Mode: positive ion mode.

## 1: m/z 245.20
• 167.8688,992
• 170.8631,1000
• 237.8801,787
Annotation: Likely inorganic or metal-containing ion. A better scan would help confirm this. Estimated probability 0.78. It comes off at 0.4 min.

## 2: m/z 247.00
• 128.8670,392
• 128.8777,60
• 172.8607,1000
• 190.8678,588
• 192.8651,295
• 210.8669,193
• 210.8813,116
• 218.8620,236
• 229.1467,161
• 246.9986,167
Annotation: Likely inorganic or metal-containing ion. A better scan would help confirm this. Estimated probability 0.78. It comes off at 0.4 min.

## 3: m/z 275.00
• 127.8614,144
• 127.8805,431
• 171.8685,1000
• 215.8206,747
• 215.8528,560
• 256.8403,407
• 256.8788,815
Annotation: Likely inorganic or metal-containing ion. A better scan would help confirm this. Estimated probability 0.78. It comes off at 0.4 min.

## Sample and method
Sample origin: Mus musculus
Mass spectrometer: ABI Sciex 5600 TripleTOF
Run details: material: serum; treatment: none (chow diet); genotype: Ahr heterozygous (Ahr+/-); chromatography: Reversed phase; ACQUITY UPLC BEH C18 (100 x 2.1mm,1.7um)
Data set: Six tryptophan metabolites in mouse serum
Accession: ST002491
